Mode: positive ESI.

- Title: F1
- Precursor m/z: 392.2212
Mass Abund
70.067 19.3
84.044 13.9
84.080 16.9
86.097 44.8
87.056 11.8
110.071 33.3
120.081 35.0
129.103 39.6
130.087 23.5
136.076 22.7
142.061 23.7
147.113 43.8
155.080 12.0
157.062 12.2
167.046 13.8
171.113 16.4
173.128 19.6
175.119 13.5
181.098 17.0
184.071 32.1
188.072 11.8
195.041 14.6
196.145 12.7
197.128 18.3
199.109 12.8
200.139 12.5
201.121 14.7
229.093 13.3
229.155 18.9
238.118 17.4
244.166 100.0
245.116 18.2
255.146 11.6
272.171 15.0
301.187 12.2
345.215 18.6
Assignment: Small ions: 87.056 C3H7N2O+, 86.097 C5H12N+, 84.080 C5H10N+, 70.067 C4H8N+. No confident formula. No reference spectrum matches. It comes off at 140 s.

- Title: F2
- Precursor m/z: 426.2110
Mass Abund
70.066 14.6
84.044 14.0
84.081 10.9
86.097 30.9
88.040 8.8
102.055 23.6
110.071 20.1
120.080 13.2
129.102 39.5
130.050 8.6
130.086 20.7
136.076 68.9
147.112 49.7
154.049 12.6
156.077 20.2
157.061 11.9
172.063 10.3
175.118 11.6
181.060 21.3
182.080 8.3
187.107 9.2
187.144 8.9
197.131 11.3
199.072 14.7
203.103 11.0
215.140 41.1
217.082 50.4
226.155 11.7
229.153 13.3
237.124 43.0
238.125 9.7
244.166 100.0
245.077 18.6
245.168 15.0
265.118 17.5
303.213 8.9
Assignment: Small ions: 102.055 C4H8NO2+, 88.040 C3H6NO2+, 86.097 C5H12N+, 84.081 C5H10N+, 70.066 C4H8N+. No confident formula. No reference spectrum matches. It comes off at 147 s.

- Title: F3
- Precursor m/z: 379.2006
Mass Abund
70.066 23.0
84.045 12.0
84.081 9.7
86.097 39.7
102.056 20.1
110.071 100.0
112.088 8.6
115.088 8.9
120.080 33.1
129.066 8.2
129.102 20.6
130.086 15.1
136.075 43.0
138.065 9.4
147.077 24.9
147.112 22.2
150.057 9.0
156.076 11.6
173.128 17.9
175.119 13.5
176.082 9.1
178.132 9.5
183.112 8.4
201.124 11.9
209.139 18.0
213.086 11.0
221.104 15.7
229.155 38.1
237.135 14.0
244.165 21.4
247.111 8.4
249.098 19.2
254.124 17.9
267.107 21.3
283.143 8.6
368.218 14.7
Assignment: Small ions: 147.112 C6H15N2O2+, 115.088 C5H11N2O+, 102.056 C4H8NO2+, 86.097 C5H12N+, 84.081 C5H10N+, 70.066 C4H8N+. No confident formula. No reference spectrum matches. It comes off at 144 s.

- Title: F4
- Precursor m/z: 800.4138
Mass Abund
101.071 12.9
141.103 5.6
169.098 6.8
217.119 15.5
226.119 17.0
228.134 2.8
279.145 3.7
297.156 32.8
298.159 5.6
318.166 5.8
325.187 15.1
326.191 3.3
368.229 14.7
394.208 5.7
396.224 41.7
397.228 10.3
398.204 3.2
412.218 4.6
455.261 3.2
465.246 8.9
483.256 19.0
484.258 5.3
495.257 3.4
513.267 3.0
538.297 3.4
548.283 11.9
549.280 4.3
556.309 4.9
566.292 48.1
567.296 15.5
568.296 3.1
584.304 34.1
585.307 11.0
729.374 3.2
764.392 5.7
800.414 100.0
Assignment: Ion formula probably C34H58N9O13+. It comes off at 150 s.
Annotated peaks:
- 101.071: C4H9N2O+
- 141.103: C7H13N2O+
- 169.098: C8H13N2O2+
- 226.119: C10H16N3O3+
- 764.392: C34H54N9O11+
- 800.414: precursor

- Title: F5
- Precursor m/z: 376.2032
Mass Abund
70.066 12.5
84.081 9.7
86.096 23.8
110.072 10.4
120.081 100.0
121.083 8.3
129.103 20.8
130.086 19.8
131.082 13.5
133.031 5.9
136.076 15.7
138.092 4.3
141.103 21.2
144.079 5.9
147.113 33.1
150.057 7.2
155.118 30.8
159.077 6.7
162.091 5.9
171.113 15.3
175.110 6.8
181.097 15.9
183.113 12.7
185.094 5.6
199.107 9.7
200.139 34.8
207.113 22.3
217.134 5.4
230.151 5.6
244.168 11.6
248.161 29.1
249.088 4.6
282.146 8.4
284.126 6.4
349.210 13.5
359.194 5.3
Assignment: Small ions: 86.096 C5H12N+, 84.081 C5H10N+, 70.066 C4H8N+. Formula candidates: C23H26N3O2+, score 0.21. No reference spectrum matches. It comes off at 136 s.

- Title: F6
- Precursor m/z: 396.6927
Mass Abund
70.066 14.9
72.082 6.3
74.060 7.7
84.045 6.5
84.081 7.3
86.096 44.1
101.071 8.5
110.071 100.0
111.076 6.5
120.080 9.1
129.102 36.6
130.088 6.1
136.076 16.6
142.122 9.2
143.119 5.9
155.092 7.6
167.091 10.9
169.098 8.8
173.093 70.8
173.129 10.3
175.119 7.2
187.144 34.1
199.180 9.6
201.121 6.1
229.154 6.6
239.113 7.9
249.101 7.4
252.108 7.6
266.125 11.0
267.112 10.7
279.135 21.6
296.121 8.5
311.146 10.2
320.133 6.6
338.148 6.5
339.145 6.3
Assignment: Small ions: 101.071 C4H9N2O+, 86.096 C5H12N+, 84.081 C5H10N+, 84.045 C4H6NO+, 74.060 C3H8NO+, 72.082 C4H10N+, 70.066 C4H8N+. No confident formula. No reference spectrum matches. It comes off at 143 s.

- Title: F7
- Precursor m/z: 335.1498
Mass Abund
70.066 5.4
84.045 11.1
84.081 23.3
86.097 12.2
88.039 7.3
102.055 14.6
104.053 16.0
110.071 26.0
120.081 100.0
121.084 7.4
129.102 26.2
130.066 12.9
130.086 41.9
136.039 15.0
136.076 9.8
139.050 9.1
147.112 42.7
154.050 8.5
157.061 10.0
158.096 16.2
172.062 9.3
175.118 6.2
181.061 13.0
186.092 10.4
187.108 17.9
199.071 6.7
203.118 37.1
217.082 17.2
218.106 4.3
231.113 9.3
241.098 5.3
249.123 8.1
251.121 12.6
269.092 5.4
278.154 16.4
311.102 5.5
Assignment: Small ions: 102.055 C4H8NO2+, 88.039 C3H6NO2+, 86.097 C5H12N+, 84.081 C5H10N+, 70.066 C4H8N+. No confident formula. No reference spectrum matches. It comes off at 140 s.

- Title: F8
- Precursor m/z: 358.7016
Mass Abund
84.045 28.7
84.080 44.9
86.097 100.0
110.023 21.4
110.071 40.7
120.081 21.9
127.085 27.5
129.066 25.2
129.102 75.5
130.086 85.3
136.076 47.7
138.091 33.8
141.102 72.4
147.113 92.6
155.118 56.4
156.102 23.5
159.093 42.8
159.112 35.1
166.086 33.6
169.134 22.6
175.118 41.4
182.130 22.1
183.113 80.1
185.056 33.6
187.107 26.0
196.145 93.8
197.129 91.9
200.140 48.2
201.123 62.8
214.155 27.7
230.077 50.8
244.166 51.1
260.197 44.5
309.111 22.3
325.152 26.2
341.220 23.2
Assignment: Small ions: 86.097 C5H12N+, 84.080 C5H10N+. No confident formula. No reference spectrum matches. It comes off at 138 s.

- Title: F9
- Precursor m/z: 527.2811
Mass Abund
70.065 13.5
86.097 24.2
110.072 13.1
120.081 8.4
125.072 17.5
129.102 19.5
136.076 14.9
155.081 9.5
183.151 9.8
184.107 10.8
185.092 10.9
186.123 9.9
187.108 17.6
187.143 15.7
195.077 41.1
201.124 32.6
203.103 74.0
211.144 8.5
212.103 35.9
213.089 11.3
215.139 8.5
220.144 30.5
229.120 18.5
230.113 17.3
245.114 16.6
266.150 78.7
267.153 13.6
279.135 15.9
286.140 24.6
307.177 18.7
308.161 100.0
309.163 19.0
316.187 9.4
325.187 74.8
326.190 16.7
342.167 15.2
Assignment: C23H39N6O8+; most likely C23H38N6O8 as [M+H]+. No structure assigned. It comes off at 148 s.
Possible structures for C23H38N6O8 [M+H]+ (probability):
- CC(C)CC(NC(=O)C1CCCN1C(=O)C(N)CC(N)=O)C(=O)N1CCCC1C(=O)NC(CO)C(=O)O (in silico) 0.07
- CCC(C)C(NC(=O)C1CCCN1C(=O)C(N)CC(N)=O)C(=O)N1CCCC1C(=O)NC(CO)C(=O)O (in silico) 0.04
- none of these 0.89
Annotated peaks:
- 70.065: C4H8N+
- 86.097: C5H12N+
- 110.072: C5H8N3+
- 125.072: C6H9N2O+
- 155.081: C7H11N2O2+
- 183.151: C10H19N2O+
- 185.092: C8H13N2O3+
- 186.123: C8H16N3O2+
- 187.108: C8H15N2O3+
- 187.143: C9H19N2O2+
- 195.077: C9H11N2O3+
- 201.124: C9H17N2O3+
- 211.144: C11H19N2O2+
- 212.103: C9H14N3O3+
- 215.139: C10H19N2O3+
- 220.144: C12H18N3O+
- 230.113: C9H16N3O4+
- 266.150: C13H20N3O3+
- 286.140: C12H20N3O5+

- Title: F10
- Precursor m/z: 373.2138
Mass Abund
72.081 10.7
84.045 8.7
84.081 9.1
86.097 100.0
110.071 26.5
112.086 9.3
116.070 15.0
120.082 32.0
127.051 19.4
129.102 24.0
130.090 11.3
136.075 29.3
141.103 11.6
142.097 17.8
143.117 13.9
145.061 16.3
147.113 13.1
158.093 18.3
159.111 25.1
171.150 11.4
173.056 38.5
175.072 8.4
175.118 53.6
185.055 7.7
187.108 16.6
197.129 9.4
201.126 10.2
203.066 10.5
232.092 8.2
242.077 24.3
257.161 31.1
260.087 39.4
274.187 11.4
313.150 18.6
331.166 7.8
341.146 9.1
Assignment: Small ions: 116.070 C5H10NO2+, 86.097 C5H12N+, 84.081 C5H10N+, 72.081 C4H10N+. No confident formula. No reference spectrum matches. It comes off at 141 s.

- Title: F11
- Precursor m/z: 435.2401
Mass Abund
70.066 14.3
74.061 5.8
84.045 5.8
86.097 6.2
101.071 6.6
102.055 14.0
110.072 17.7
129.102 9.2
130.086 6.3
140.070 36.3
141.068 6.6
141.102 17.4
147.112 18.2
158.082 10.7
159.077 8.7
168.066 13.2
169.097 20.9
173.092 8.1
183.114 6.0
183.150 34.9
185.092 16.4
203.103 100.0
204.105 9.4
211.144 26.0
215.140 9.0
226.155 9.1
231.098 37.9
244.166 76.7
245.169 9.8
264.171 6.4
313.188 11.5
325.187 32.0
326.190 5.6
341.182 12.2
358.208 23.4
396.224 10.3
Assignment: Reads as magnesium adduct ion (MgC15H38N3O8Na+). It comes off at 132 s.

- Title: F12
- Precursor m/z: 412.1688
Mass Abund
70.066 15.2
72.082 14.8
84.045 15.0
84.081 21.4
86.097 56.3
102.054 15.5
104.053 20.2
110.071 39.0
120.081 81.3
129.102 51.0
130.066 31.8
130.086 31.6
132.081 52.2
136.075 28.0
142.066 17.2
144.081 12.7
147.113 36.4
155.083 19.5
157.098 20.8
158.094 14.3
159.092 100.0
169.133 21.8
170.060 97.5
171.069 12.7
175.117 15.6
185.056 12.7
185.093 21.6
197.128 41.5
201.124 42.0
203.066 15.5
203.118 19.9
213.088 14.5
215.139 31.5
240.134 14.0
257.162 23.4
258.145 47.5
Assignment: Small ions: 102.054 C4H8NO2+, 86.097 C5H12N+, 84.081 C5H10N+, 72.082 C4H10N+, 70.066 C4H8N+. No confident formula. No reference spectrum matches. It comes off at 144 s.

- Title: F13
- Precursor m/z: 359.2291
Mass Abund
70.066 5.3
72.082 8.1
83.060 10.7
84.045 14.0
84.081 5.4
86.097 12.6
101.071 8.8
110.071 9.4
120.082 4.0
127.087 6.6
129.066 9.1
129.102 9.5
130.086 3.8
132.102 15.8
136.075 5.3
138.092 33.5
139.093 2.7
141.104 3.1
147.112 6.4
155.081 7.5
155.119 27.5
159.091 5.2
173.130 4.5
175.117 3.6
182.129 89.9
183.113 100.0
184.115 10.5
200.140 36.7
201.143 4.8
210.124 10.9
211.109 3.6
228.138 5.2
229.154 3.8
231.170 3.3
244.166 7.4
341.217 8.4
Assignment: Tentatively Gln-Val-Leu, CC(C)CC(NC(=O)C(NC(=O)C(N)CCC(N)=O)C(C)C)C(=O)O or a related isomer (C16H30N4O5, [M+H]+). It comes off at 135 s.
Possible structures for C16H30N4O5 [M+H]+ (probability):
- Gln-Val-Leu, CC(C)CC(NC(=O)C(NC(=O)C(N)CCC(N)=O)C(C)C)C(=O)O 0.37
- Gln-Val-Ile, CCC(C)C(NC(=O)C(NC(=O)C(N)CCC(N)=O)C(C)C)C(=O)O 0.11
- none of these 0.52
Annotated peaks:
- 70.066: C4H8N+
- 72.082: C4H10N+
- 83.060: C4H7N2+
- 84.045: C4H6NO+
- 84.081: C5H10N+
- 86.097: C5H12N+
- 101.071: C4H9N2O+
- 110.071: C5H8N3+
- 127.087: C6H11N2O+
- 129.066: C5H9N2O2+
- 132.102: C6H14NO2+
- 138.092: C8H12NO+
- 147.112: C6H15N2O2+
- 155.081: C7H11N2O2+
- 155.119: C8H15N2O+
- 159.091: C10H11N2+
- 173.130: C8H17N2O2+
- 182.129: C9H16N3O+
- 183.113: C9H15N2O2+
- 200.140: C9H18N3O2+
- 210.124: C10H16N3O2+
- 228.138: C15H18NO+
- 244.166: C11H22N3O3+
- 341.217: C16H29N4O4+

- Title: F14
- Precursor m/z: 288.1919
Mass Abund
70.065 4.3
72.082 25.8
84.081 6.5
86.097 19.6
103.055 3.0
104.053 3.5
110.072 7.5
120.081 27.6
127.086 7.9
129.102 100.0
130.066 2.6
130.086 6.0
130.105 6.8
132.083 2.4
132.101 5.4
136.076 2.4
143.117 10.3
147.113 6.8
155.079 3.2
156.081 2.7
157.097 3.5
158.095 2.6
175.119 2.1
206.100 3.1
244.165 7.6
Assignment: C13H26N3O4+; most likely C13H25N3O4 as [M+H]+. No structure assigned. This scan alone may not settle the call. It comes off at 146 s.
Possible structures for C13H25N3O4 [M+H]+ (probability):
- Gly-Ile-Val, CCC(C)C(NC(=O)CN)C(=O)NC(C(=O)O)C(C)C 0.07
- Gly-Val-Ile, CCC(C)C(NC(=O)C(NC(=O)CN)C(C)C)C(=O)O 0.05
- none of these 0.88
Annotated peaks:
- 70.065: C4H8N+
- 72.082: C4H10N+
- 84.081: C5H10N+
- 86.097: C5H12N+
- 110.072: C5H8N3+
- 127.086: C6H11N2O+
- 130.086: C6H12NO2+
- 132.101: C6H14NO2+
- 143.117: C7H15N2O+
- 147.113: C6H15N2O2+
- 244.165: C11H22N3O3+

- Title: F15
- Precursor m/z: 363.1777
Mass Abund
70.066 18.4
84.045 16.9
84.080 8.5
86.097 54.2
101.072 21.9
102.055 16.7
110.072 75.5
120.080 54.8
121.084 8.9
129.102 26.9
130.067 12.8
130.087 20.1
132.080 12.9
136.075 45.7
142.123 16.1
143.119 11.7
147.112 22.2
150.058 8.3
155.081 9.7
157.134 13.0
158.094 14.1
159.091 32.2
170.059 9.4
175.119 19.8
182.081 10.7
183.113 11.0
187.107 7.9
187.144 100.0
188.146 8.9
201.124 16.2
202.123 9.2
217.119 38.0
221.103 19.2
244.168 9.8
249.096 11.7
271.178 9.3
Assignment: [M+H]+ of C16H22N6O4; probably Thyrotropin releasing hormone, NC(=O)C1CCCN1C(=O)C(Cc1cnc[nH]1)NC(=O)C1CCC(=O)N1 or a near isomer. This scan alone may not settle the call. It comes off at 145 s.
Possible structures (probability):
- Thyrotropin releasing hormone, NC(=O)C1CCCN1C(=O)C(Cc1cnc[nH]1)NC(=O)C1CCC(=O)N1 as [M+H]+ 0.70
- NC(=O)CCC(N)C(=O)NC(Cc1cnc[nH]1)C(=O)N1CCCC1C(=O)O as [M+H-H2O]+ 0.03
- none of these 0.27
Annotated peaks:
- 70.066: C4H8N+
- 84.045: C4H6NO+
- 84.080: C5H10N+
- 86.097: C5H12N+
- 101.072: C4H9N2O+
- 102.055: C4H8NO2+
- 110.072: C5H8N3+
- 130.087: C6H12NO2+
- 132.080: C9H10N+
- 142.123: C8H16NO+
- 143.119: C7H15N2O+
- 147.112: C6H15N2O2+
- 155.081: C7H11N2O2+
- 157.134: C8H17N2O+
- 159.091: C10H11N2+
- 170.059: C11H8NO+
- 175.119: C6H15N4O2+
- 182.081: C9H12NO3+
- 183.113: C9H15N2O2+
- 187.107: C8H15N2O3+
- 187.144: C9H19N2O2+
- 201.124: C9H17N2O3+
- 202.123: C13H16NO+
- 221.103: C10H13N4O2+
- 249.096: C11H13N4O3+

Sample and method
Species: Mus musculus
Mass spectrometer: impact
Sample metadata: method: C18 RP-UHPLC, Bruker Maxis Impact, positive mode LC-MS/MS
